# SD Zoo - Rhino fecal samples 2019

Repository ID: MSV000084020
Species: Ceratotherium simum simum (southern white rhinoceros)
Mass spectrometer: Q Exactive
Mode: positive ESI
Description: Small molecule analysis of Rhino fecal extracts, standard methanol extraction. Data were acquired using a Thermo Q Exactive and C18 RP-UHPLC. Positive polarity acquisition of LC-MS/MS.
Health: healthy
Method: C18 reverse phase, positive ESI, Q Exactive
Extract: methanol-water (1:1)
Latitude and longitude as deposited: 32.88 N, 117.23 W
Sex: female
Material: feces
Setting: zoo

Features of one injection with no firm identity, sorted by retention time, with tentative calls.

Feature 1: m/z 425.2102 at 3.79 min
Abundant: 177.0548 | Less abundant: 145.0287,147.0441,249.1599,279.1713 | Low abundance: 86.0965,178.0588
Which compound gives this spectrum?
Ranked ion formulas (unconfirmed): C21H33N2O5S+, score 0.28. By mass alone: 86.0965 C5H12N+.

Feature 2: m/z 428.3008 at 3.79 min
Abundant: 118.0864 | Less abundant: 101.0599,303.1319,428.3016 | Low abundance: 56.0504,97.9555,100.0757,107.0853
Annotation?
Tentative composition C23H42NO6+. This scan alone may not settle the call.

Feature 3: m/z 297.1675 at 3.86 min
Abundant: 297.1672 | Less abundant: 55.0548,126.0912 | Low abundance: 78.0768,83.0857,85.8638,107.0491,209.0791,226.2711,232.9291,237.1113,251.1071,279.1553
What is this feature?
Tentative composition C14H26NaO5+. This ion alone may not settle the call.

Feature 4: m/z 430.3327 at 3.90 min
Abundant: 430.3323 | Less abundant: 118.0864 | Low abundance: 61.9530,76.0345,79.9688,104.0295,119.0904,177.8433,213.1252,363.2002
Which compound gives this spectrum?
Ion formula C27H44NO3+; adduct and structure open. This scan alone may not settle the call.

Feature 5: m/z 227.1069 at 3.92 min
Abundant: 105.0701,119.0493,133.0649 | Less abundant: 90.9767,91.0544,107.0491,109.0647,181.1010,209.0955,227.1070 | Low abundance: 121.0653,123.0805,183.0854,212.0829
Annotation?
Assigned ions: 133.0649 C9H9O+, 119.0493 C8H7O+. Likely formula C15H14O2 ([M+H]+, ion C15H15O2+). Class: Stilbenes.

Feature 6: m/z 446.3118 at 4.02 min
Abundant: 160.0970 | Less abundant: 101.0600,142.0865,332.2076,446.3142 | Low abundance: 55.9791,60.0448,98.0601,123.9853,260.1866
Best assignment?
Main product ions: 332.2076 C16H30NO6+, 160.0970 C7H14NO3+, 142.0865 C7H12NO2+. Tentative composition C23H44NO7+.
Structure candidates for C23H43NO7 [M+H]+, most likely first: CCC1CCC(C)C(OC2C(C)CC(C)C(OC3OCC(C)(O)C(NC)C3O)C2O)O1: 0.19 | none of these: 0.81

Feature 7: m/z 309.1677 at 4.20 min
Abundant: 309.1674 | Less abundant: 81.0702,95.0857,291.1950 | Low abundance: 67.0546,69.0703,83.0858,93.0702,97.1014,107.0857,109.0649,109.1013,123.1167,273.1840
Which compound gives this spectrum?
Tentative composition C15H26NaO5+. This scan alone may not settle the call.

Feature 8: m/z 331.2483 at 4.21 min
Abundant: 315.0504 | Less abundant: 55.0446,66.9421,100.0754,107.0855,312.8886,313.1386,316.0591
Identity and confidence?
Tentative composition C18H35O5+. This ion alone may not settle the call.

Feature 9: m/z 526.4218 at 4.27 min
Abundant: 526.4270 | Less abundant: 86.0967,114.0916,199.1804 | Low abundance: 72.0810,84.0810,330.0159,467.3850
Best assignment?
Ranked ion formulas (unconfirmed): C29H56N3O5+, score 0.77. Top candidate: [M+H]+ of C29H55N3O5. If C29H56N3O5+: assigned ions: 467.3850 C27H51N2O4+, 199.1804 C11H23N2O+, 114.0916 C6H12NO+, 86.0967 C5H12N+.

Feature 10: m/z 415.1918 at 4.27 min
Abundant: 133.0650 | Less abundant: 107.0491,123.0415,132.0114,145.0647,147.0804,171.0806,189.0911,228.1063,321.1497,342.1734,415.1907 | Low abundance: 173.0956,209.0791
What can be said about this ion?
By mass alone: 145.0647 C10H9O+, 107.0491 C7H7O+.

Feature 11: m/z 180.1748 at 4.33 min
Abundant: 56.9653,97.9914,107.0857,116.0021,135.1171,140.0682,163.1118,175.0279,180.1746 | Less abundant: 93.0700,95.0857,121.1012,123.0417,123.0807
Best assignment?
Fragment formulas: 135.1171 C10H15+, 107.0857 C8H11+. Ion formula C12H22N+; adduct and structure open. May be an in-source fragment. Much of the strong signal is not assigned to this ion.

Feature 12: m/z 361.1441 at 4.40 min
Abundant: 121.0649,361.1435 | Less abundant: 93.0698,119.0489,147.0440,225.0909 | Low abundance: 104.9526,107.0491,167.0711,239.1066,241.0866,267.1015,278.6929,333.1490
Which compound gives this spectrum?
Ranked ion formulas (unconfirmed): C23H21O4+, score 0.84. If C23H21O4+: fragments: 147.0440 C9H7O2+, 121.0649 C8H9O+, 119.0489 C8H7O+, 93.0698 C7H9+.

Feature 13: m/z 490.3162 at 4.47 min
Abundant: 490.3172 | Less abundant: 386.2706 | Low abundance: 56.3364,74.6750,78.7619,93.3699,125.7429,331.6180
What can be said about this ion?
Tentative composition C28H44NO6+. This scan alone may not settle the call.

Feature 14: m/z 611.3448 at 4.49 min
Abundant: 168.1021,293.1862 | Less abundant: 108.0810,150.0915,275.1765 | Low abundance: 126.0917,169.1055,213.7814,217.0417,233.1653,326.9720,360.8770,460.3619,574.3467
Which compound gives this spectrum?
Likely formula C33H46N4O7 ([M+H]+, ion C33H47N4O7+). Class: Tetrapyrroles and derivatives. This scan alone may not settle the call.

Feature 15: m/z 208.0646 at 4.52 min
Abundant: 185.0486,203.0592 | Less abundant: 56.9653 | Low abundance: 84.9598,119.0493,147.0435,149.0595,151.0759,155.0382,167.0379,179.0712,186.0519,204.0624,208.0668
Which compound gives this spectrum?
Probably not a sample metabolite as such: calcium adduct ion, CaC9H14NO2+.
